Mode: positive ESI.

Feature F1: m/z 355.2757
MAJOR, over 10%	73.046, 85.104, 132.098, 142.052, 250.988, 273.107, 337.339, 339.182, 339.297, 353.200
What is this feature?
Reads as siloxane background ion. A better scan would help confirm this. Confidence 0.93. RT = 2.7 min

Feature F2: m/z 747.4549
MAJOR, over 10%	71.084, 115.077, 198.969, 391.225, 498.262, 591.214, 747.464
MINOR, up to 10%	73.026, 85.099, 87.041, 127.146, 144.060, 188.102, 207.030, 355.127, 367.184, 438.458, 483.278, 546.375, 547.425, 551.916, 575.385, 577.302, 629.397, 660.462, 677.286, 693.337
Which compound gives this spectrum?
Small ions: 127.146 C9H19+, 85.099 C6H13+, 71.084 C5H11+. Formula: undetermined. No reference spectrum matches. RT = 2.9 min

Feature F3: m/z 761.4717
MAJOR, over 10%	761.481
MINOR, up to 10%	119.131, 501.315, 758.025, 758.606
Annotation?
Ion formula probably C41H70NaO11+. Another ion of the same compound would help confirm this. RT = 3.1 min

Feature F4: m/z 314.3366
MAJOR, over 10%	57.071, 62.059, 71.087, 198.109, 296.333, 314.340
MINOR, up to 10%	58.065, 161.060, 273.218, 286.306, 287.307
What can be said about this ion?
Mass differences fit C2H4 to 286.306. Small ions: 71.087 C5H11+, 62.059 C2H8NO+, 58.065 C3H8N+, 57.071 C4H9+. Formula: undetermined. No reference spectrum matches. RT = 3.0 min

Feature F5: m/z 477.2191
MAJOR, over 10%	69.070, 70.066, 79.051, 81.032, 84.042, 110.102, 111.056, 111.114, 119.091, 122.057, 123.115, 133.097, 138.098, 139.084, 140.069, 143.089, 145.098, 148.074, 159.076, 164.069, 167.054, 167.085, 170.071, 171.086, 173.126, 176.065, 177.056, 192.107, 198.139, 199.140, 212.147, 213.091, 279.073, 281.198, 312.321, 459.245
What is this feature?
Small ions: 111.056 C5H7N2O+, 70.066 C4H8N+, 69.070 C5H9+. Often a marker: 70.066 (proline immonium); isomers are possible. Formula: undetermined. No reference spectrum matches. RT = 2.8 min

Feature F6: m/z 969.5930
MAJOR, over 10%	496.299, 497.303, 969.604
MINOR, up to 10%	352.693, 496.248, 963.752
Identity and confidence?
Ion formula probably C56H88N2NaO6P2+. Another ion of the same compound would help confirm this. Confidence 0.77. RT = 3.0 min

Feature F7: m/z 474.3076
MAJOR, over 10%	117.070 [C9H9+], 250.061 [C12H13NO3P+], 306.130, 362.186 [C20H29NO3P+ loss of C8H16], 363.194, 418.257, 419.251, 474.308 [C28H45NO3P+ (precursor)]
MINOR, up to 10%	57.068 [C4H9+], 251.060, 282.267, 293.185, 363.226, 364.184
Identity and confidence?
Ion formula probably C28H45NO3P+. Confidence 0.53. RT = 3.0 min.
Structure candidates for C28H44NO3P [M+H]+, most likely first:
CC(C)(C)c1ccc(OP(N)(=O)Oc2ccc(C(C)(C)C)cc2C(C)(C)C)c(C(C)(C)C)c1 (in silico): 13%
other: 87%

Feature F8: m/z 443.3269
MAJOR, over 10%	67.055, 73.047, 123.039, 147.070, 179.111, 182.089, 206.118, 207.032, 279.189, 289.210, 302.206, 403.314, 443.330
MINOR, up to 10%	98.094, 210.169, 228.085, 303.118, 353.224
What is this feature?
Reads as siloxane background ion. A better scan would help confirm this. Confidence 0.93. RT = 2.7 min

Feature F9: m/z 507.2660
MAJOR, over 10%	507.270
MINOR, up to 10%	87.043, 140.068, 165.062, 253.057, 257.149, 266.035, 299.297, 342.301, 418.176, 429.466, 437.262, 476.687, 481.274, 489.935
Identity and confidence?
Ion formula probably C29H40NaO6+. A better scan would help confirm this. RT = 2.7 min

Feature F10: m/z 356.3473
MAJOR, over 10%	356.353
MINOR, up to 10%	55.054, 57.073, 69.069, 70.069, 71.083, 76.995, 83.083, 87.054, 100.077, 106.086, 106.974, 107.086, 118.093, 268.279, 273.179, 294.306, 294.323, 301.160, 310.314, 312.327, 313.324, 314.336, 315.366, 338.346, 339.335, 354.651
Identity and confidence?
Composition C22H46NO2+; not identified further. A better scan would help confirm this. RT = 2.7 min

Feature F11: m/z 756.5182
MAJOR, over 10%	69.072, 107.084 [C8H11+], 125.095 [C8H13O+], 126.097, 150.095, 153.087, 157.085 [C8H13O3+], 167.104, 173.129, 175.148 [C13H19+], 185.118 [C10H17O3+], 197.125, 205.131, 207.134, 209.141, 237.143, 253.174, 259.168 [C17H23O2+], 260.214, 265.178 [C16H25O3+], 267.175 [C19H23O+], 278.192 [C20H24N+], 347.254 [C22H35O3+], 407.295, 413.290 [C23H41O6+], 461.337 [C25H50O5P+], 475.314 [C25H48O6P+], 479.334 [C28H47O6+], 635.426 [C33H64O9P+ loss of C8H11N], 653.429 [C40H62O5P+ loss of CH13NO4], 654.442 [C36H65NO7P+ loss of C5H10O2], 671.433, 671.474, 672.442 [C39H63NO6P+ loss of C2H12O3], 689.452 [C40H66O7P+ loss of CH9NO2], 691.458
Which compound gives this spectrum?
Ion formula probably C41H75NO9P+. A better scan would help confirm this. Confidence 0.68. RT = 3.1 min

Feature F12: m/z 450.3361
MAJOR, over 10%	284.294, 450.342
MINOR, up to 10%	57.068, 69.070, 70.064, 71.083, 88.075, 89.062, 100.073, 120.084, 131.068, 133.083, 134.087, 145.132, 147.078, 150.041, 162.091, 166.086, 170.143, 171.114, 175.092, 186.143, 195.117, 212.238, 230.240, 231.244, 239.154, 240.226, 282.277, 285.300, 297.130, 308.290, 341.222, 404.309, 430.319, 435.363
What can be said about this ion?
Small ions: 88.075 C4H10NO+, 70.064 C4H8N+, 57.068 C4H9+. Formula: undetermined. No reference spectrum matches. RT = 2.8 min

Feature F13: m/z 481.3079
MAJOR, over 10%	421.289 [C23H42NaO5+ loss of C2H4O2], 481.311 [C25H46NaO7+ (precursor)]
MINOR, up to 10%	71.083, 83.007, 85.076, 111.113, 133.101 [C10H13+], 164.982, 195.118, 200.199, 228.236, 309.300, 365.275, 366.270, 395.357, 422.288, 422.763, 423.293, 466.337, 467.349, 478.273
What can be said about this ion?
Ion C25H46NaO7+, likely [M+Na]+ of C25H46O7; structure open. A better scan would help confirm this. Confidence 0.89. RT = 2.8 min.
Structure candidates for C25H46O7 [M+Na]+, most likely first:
CCCCCCCCCCCCCCCC(CC(=O)OC(CO)COC(C)=O)OC(C)=O: 13%
other: 87%

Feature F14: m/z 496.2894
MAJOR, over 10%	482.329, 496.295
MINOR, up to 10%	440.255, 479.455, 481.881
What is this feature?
Ion formula probably C28H44NNaO3P+. Another ion of the same compound would help confirm this. RT = 3.0 min

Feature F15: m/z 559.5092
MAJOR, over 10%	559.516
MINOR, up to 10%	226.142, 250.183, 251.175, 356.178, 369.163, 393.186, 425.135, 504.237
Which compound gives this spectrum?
Composition C34H68N2NaO2+; not identified further. Another ion of the same compound would help confirm this. RT = 2.8 min

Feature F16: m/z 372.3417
MAJOR, over 10%	87.045 [C4H7O2+], 102.093, 312.324 [C20H42NO+ loss of C2H4O2], 313.333
MINOR, up to 10%	70.066 [C4H8N+], 84.959, 88.048, 88.074 [C4H10NO+], 152.148, 178.091, 286.306, 286.335, 287.307, 287.331, 312.994, 324.333
Identity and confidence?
Ion formula probably C22H46NO3+. Confidence 0.77. RT = 2.7 min

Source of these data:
Source: Antarctic bacteria
MS platform: Agilent QTOF
Preparation in this study: In situ ethyl acetate extraction of 7-day cultures at 15 °C, dried, resuspended in methanol; 1 µL on Zorbax C8 RRHD column, water/acetonitrile gradient, Agilent QTOF MS/MS at 20 eV.
Sample metadata: treatment: sodium nitroprusside (SNP)
Dataset: Genomic and metabolomic analysis of Antarctic bacteria revealed culture and elicitation conditions for the production of antimicrobial compounds
